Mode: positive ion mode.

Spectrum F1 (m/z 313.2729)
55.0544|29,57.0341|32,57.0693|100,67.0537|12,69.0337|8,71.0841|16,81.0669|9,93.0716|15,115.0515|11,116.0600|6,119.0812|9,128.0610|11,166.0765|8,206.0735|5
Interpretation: C19H37O3+; most likely C19H36O3 as [M+H]+. No structure assigned. tR 7.9 min.
Annotated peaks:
  55.0544 C4H7+
  57.0341 C3H5O+
  57.0693 C4H9+
  67.0537 C5H7+
  69.0337 C4H5O+

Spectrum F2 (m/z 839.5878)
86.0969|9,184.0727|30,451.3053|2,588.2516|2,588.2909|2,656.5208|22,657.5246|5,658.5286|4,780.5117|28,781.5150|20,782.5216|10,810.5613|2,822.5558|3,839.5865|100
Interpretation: Tentatively the lipid PC 38:6;O (C46H80NO9P, [M+NH4]+). Another ion of the same compound would help confirm this. tR 8.3 min.
Annotated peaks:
  86.0969 C5H12N+
  658.5286 C41H73NO3P+
  780.5117 C43H75NO9P+ loss of C3H9N
  810.5613 C45H81NO9P+ loss of CH3N
  822.5558 C46H81NO9P+ loss of NH3
  839.5865 C46H84N2O9P+ (precursor)

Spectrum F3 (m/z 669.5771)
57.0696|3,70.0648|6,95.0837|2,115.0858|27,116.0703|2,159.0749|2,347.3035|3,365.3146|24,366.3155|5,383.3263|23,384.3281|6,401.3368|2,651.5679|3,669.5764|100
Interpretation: Best ion formula, uncertain: C39H77N2O6+. tR 7.7 min.
Annotated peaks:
  57.0696 C4H9+
  70.0648 C4H8N+
  115.0858 C5H11N2O+
  116.0703 C5H10NO2+
  159.0749 C6H11N2O3+
  347.3035 C22H39N2O+
  365.3146 C22H41N2O2+
  383.3263 C22H43N2O3+
  401.3368 C22H45N2O4+
  669.5764 C39H77N2O6+ (precursor)

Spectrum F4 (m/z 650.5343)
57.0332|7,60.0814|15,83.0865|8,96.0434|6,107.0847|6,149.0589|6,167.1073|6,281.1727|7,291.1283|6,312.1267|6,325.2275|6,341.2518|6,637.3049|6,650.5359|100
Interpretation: Best ion formula, uncertain: C39H72NO6+. tR 7.8 min.

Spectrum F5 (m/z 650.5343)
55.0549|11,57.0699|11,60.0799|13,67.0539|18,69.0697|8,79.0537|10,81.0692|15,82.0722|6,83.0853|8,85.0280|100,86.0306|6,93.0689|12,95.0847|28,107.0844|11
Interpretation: Formula candidates: C39H72NO6+, score 0.73. Assuming C39H72NO6+: fragment formulas: 107.0844 C8H11+, 95.0847 C7H11+, 93.0689 C7H9+, 85.0280 C4H5O2+, 83.0853 C6H11+, 81.0692 C6H9+, 79.0537 C6H7+, 69.0697 C5H9+, 67.0539 C5H7+, 57.0699 C4H9+, 55.0549 C4H7+. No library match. tR 7.6 min.

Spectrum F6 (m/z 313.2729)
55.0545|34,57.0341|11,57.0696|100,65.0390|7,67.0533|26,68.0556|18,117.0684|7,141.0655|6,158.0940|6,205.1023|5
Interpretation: C19H37O3+; most likely C19H36O3 as [M+H]+. No structure assigned. tR 8.1 min.
Annotated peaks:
  55.0545 C4H7+
  57.0341 C3H5O+
  57.0696 C4H9+
  65.0390 C5H5+
  67.0533 C5H7+
  117.0684 C9H9+

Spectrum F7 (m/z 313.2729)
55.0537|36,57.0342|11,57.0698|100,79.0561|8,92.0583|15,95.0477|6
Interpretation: C19H37O3+; most likely C19H36O3 as [M+H]+. No structure assigned. tR 8.2 min.
Annotated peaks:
  55.0537 C4H7+
  57.0342 C3H5O+
  57.0698 C4H9+
  95.0477 C6H7O+

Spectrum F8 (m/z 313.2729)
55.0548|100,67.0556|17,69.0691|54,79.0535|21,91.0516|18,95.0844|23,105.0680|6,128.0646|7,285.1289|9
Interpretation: Tentatively the lipid FA 18:1;O methyl ester (C19H36O3, [M+H]+). tR 7.5 min.
Annotated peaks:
  55.0548 C4H7+
  69.0691 C5H9+
  79.0535 C6H7+
  95.0844 C7H11+

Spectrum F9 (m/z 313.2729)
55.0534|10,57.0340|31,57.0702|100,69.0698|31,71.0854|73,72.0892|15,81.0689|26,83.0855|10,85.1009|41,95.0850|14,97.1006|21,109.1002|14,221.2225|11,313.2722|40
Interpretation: Probably MG 16:0, C19H38O4, as [M+H-H2O]+. tR 7.8 min.
Annotated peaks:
  55.0534 C4H7+
  57.0340 C3H5O+
  57.0702 C4H9+
  69.0698 C5H9+
  71.0854 C5H11+
  81.0689 C6H9+
  83.0855 C6H11+
  85.1009 C6H13+
  95.0850 C7H11+
  97.1006 C7H13+
  109.1002 C8H13+
  313.2722 C19H37O3+ (precursor)

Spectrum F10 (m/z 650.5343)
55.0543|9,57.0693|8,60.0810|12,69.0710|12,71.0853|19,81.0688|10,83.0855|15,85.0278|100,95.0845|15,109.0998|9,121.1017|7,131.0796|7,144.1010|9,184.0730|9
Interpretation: Small ions: 109.0998 C8H13+, 95.0845 C7H11+, 85.0278 C4H5O2+, 83.0855 C6H11+, 81.0688 C6H9+, 71.0853 C5H11+, 60.0810 C3H10N+, 57.0693 C4H9+, 55.0543 C4H7+. Possible markers: 85.0278 (the acylcarnitine marker). No formula scored well. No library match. tR 7.7 min.

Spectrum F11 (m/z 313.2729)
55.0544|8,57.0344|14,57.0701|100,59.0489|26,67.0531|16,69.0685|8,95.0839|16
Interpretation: C19H37O3+; most likely C19H36O3 as [M+H]+. No structure assigned. tR 8.1 min.
Annotated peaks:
  55.0544 C4H7+
  57.0701 C4H9+
  59.0489 C3H7O+
  67.0531 C5H7+

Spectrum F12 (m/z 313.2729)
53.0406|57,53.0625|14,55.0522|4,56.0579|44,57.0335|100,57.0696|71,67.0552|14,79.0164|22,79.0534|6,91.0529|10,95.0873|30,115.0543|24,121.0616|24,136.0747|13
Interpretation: Best ion formula, uncertain: C19H37O3+. tR 7.8 min.

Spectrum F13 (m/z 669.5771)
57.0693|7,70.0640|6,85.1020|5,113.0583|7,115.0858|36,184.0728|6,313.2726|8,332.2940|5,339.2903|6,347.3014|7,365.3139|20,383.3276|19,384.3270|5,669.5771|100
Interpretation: Best ion formula, uncertain: C39H77N2O6+. A better scan would help confirm this. tR 7.7 min.
Annotated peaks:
  57.0693 C4H9+
  70.0640 C4H8N+
  113.0583 C6H9O2+
  115.0858 C5H11N2O+
  313.2726 C19H37O3+
  332.2940 C22H38NO+
  339.2903 C24H37N+•
  365.3139 C22H41N2O2+
  669.5771 C39H77N2O6+ (precursor)

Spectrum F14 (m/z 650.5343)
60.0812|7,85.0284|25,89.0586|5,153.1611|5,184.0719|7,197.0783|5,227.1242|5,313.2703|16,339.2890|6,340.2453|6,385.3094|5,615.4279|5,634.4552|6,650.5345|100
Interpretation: Small ions: 89.0586 C4H9O2+, 85.0284 C4H5O2+, 60.0812 C3H10N+. Possible markers: 89.0586 (polyethylene glycol unit), 85.0284 (the acylcarnitine marker). No formula scored well. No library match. tR 7.7 min.

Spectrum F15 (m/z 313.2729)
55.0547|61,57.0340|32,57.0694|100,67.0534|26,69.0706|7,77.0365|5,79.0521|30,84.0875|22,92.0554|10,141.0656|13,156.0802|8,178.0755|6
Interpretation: C19H37O3+; most likely C19H36O3 as [M+H]+. No structure assigned. A better scan would help confirm this. tR 8.0 min.
Annotated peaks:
  55.0547 C4H7+
  57.0340 C3H5O+
  57.0694 C4H9+
  67.0534 C5H7+

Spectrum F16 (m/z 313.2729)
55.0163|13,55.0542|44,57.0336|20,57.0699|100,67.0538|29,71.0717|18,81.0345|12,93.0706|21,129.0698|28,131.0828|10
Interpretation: C19H37O3+; most likely C19H36O3 as [M+H]+. No structure assigned. tR 7.9 min.
Annotated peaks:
  55.0542 C4H7+
  57.0336 C3H5O+
  57.0699 C4H9+
  67.0538 C5H7+

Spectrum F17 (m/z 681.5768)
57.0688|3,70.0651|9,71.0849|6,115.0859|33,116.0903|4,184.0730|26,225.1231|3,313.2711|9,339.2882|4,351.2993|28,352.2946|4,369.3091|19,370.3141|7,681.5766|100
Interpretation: Small ions: 115.0859 C5H11N2O+, 71.0849 C5H11+, 70.0651 C4H8N+, 57.0688 C4H9+. Possible markers: 70.0651 (proline immonium). Formula candidates: C40H77N2O6+, score 0.40. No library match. tR 7.8 min.

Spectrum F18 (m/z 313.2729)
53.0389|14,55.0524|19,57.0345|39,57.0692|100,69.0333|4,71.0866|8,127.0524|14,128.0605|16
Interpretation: Tentatively the lipid MG 16:0 (C19H38O4, [M+H-H2O]+). A better scan would help confirm this. tR 7.6 min.
Annotated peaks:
  53.0389 C4H5+
  57.0692 C4H9+
  69.0333 C4H5O+

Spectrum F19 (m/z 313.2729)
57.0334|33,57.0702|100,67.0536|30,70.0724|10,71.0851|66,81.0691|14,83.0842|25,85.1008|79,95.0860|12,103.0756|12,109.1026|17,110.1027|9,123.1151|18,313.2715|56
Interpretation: Probably MG 16:0, C19H38O4, as [M+H-H2O]+. tR 8.1 min.
Annotated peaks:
  57.0334 C3H5O+
  57.0702 C4H9+
  67.0536 C5H7+
  71.0851 C5H11+
  81.0691 C6H9+
  83.0842 C6H11+
  85.1008 C6H13+
  95.0860 C7H11+
  103.0756 C5H11O2+
  313.2715 C19H37O3+ (precursor)

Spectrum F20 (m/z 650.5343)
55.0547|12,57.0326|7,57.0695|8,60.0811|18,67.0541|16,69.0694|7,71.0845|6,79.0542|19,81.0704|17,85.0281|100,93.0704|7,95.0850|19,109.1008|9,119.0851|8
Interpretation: Formula candidates: C39H72NO6+, score 0.77. Assuming C39H72NO6+: peaks explained: 119.0851 C9H11+, 109.1008 C8H13+, 95.0850 C7H11+, 93.0704 C7H9+, 85.0281 C4H5O2+, 81.0704 C6H9+, 79.0542 C6H7+, 71.0845 C5H11+, 69.0694 C5H9+, 67.0541 C5H7+, 57.0695 C4H9+, 57.0326 C3H5O+, 55.0547 C4H7+. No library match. tR 7.6 min.

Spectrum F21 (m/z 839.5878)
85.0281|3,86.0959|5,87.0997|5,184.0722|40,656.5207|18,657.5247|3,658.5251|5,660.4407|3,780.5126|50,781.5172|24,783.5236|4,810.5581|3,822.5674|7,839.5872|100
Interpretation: Best ion formula, uncertain: C46H84N2O9P+. Another ion of the same compound would help confirm this. tR 8.3 min.
Annotated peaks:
  85.0281 C4H5O2+
  86.0959 C5H12N+
  780.5126 C43H75NO9P+ loss of C3H9N
  810.5581 C45H81NO9P+ loss of CH3N
  839.5872 C46H84N2O9P+ (precursor)

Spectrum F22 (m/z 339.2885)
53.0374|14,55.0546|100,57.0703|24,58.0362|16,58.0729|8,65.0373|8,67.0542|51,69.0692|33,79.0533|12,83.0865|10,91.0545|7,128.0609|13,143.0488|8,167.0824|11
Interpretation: C21H39O3+; most likely C21H38O3 as [M+H]+. No structure assigned. tR 8.3 min.
Ranked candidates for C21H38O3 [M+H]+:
  Glycidyl oleate, CCCCCCCCC=CCCCCCCCC(=O)OCC1CO1: 0.36
  not listed: 0.64
Annotated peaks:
  53.0374 C4H5+
  55.0546 C4H7+
  57.0703 C4H9+
  67.0542 C5H7+
  69.0692 C5H9+
  79.0533 C6H7+
  91.0545 C7H7+

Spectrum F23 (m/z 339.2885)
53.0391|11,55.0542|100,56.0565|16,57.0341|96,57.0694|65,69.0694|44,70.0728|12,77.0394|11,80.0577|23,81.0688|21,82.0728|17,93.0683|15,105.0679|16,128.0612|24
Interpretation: C21H39O3+; most likely C21H38O3 as [M+H]+. No structure assigned. tR 8.3 min.
Ranked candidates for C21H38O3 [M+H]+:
  Glycidyl oleate, CCCCCCCCC=CCCCCCCCC(=O)OCC1CO1: 0.36
  not listed: 0.64
Annotated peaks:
  53.0391 C4H5+
  55.0542 C4H7+
  57.0341 C3H5O+
  57.0694 C4H9+
  69.0694 C5H9+
  81.0688 C6H9+

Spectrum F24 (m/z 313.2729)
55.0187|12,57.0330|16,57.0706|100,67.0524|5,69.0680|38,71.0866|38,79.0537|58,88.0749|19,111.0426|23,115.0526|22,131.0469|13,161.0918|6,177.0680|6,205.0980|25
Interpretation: Best ion formula, uncertain: C19H37O3+. tR 7.7 min.

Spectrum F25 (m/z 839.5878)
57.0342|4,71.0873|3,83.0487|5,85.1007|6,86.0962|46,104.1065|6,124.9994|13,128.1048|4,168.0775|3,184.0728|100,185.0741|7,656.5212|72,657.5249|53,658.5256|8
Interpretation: Small ions: 104.1065 C5H14NO+, 86.0962 C5H12N+, 85.1007 C6H13+. No formula scored well. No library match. tR 8.3 min.

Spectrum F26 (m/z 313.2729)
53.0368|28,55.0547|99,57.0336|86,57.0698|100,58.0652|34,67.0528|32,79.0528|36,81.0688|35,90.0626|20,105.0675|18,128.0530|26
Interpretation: C19H37O3+; most likely C19H36O3 as [M+H]+. No structure assigned. A better scan would help confirm this. tR 7.9 min.
Annotated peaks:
  55.0547 C4H7+
  57.0336 C3H5O+
  57.0698 C4H9+
  81.0688 C6H9+

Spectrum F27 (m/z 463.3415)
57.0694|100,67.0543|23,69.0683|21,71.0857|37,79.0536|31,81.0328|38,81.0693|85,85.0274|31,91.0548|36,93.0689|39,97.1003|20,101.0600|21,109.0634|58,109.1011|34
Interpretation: Best ion formula, uncertain: C28H47O5+. tR 8.1 min.
Annotated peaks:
  57.0694 C4H9+
  67.0543 C5H7+
  71.0857 C5H11+
  79.0536 C6H7+
  81.0328 C5H5O+
  81.0693 C6H9+
  85.0274 C4H5O2+
  91.0548 C7H7+
  93.0689 C7H9+
  97.1003 C7H13+
  101.0600 C5H9O2+
  109.0634 C7H9O+
  109.1011 C8H13+

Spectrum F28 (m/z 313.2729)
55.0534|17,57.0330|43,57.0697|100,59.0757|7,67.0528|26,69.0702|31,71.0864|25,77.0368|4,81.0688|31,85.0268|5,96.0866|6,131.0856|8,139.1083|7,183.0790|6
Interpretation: Probably MG 16:0, C19H38O4, as [M+H-H2O]+. tR 8.2 min.
Annotated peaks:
  55.0534 C4H7+
  57.0330 C3H5O+
  57.0697 C4H9+
  69.0702 C5H9+
  81.0688 C6H9+
  131.0856 C10H11+

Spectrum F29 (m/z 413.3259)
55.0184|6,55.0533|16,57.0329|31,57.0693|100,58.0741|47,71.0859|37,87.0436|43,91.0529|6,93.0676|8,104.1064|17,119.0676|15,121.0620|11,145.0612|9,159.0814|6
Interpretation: Best ion formula, uncertain: C24H45O5+. tR 7.4 min.
Annotated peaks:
  55.0184 C3H3O+
  55.0533 C4H7+
  57.0329 C3H5O+
  57.0693 C4H9+
  71.0859 C5H11+
  87.0436 C4H7O2+
  91.0529 C7H7+

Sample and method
Species: Tunicata
MS platform: 6545 Q-TOF LC/MS
Preparation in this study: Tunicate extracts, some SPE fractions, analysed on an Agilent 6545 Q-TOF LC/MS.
Material: tunicate
Method: Agilent 6545 Q-TOF LC/MS
Data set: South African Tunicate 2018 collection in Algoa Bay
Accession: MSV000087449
